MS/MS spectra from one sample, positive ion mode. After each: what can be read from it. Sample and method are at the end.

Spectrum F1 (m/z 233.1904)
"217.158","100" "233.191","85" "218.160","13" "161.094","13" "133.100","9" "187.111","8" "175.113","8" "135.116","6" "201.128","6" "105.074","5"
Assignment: Best ion formula, uncertain: C16H25O+. This ion alone may not settle the call. Elutes at 7.6 min.
Peak formulas, by exact mass: 233.191 = C16H25O+ (precursor); 217.158 = C15H21O+; 175.113 = C12H15O+; 135.116 = C10H15+

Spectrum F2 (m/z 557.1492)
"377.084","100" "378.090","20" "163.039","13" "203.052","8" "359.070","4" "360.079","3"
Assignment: Tentative formulas, best first: C18H30N4O14P+, score 0.12. Elutes at 2.2 min.

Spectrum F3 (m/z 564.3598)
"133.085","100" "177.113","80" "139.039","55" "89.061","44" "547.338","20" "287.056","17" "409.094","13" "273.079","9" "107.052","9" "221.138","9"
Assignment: Likely dodecaethylene glycol, OCCOCCOCCOCCOCCOCCOCCOCCOCCOCCOCCOCCO (C24H50O13, [M+NH4]+). Class: Organooxygen compounds. Elutes at 3.8 min.
Possible structures for C24H50O13 [M+NH4]+ (probability): dodecaethylene glycol, OCCOCCOCCOCCOCCOCCOCCOCCOCCOCCOCCOCCO (0.76); something else (0.24)
Peak formulas, by exact mass: 139.039 = C7H7O3+; 89.061 = C4H9O2+

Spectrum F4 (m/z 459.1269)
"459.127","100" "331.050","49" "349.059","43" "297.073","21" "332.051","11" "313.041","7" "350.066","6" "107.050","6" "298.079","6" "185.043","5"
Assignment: Ion formula C21H24NaO10+; adduct and structure open. Elutes at 4.1 min.

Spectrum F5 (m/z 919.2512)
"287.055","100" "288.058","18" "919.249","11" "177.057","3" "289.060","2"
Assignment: [M]+ of C42H47O23; a weak lead is COc1cc(C=CC(=O)OCC2OC(Oc3cc4c(OC5OC(CO)C(O)C(O)C5O)cc(O)cc4[o+]c3-c3ccc(O)c(O)c3)C(OC3OCC(O)C(O)C3O)C(O)C2O)ccc1O or something close to it. Class: Flavonoids. Elutes at 3.3 min.
Possible structures for C42H47O23 [M]+ (probability): COc1cc(C=CC(=O)OCC2OC(Oc3cc4c(OC5OC(CO)C(O)C(O)C5O)cc(O)cc4[o+]c3-c3ccc(O)c(O)c3)C(OC3OCC(O)C(O)C3O)C(O)C2O)ccc1O (0.14); COc1cc(C=CC(=O)OCC2OC(OCC3OC(Oc4cc5c(O)cc(O)cc5[o+]c4-c4ccc(O)c(O)c4)C(OCC4OC(O)C(O)C4O)C(O)C3O)C(O)C(O)C2O)ccc1O (0.08); Cyanidin 3-xylosyl(feruloylglucosyl)galactoside, COc1cc(C=CC(=O)OCC2OC(OCC3OC(Oc4cc5c(O)cc(O)cc5[o+]c4-c4ccc(O)c(O)c4)C(OC4OCC(O)C(O)C4O)C(O)C3O)C(O)C(O)C2O)ccc1O (0.07); something else (0.71)
Peak formulas, by exact mass: 919.249 = C42H47O23+ (precursor); 287.055 = C15H11O6+

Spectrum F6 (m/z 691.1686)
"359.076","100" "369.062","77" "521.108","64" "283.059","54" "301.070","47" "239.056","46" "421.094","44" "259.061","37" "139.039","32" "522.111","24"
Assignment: Likely formula C35H30O15 ([M+H]+, ion C35H31O15+). Elutes at 3.2 min.
Peak formulas, by exact mass: 521.108 = C27H21O11+; 421.094 = C23H17O8+; 369.062 = C19H13O8+; 359.076 = C18H15O8+; 301.070 = C16H13O6+; 259.061 = C14H11O5+; 239.056 = C11H11O6+; 139.039 = C7H7O3+

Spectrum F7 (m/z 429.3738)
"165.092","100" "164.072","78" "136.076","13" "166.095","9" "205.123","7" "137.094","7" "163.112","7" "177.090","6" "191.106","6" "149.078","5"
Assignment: Best ion formula, uncertain: C29H49O2+. Elutes at 8.8 min.
Possible structures for C29H48O2 [M+H]+ (probability): C=C(C)CCCC(C)CCCC(C)CCCC1(C)CCc2c(C)c(O)c(C)c(C)c2O1 (0.30); CCCCCCCCCCCCCC=CCC1(C)CCc2c(C)c(O)c(C)c(C)c2O1 (0.05); Cc1c(C)c2c(c(C)c1O)CCC(C)(CCCC(C)CCCC(C)CCC1CC1C)O2 (0.04); something else (0.61)
Peak formulas, by exact mass: 205.123 = C13H17O2+; 191.106 = C12H15O2+; 165.092 = C10H13O2+; 163.112 = C11H15O+

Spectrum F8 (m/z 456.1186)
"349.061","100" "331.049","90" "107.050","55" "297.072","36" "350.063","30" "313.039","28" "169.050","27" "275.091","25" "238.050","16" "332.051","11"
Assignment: Low-mass fragments fit 107.050 C7H7O+. Elutes at 4.1 min.

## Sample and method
Source given for the study: food metagenome
MS platform: maXis
Material: beverage
Extract: ethanol-water
Method: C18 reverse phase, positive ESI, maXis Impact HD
Data set: GFOP - Food - Plate1-26;28
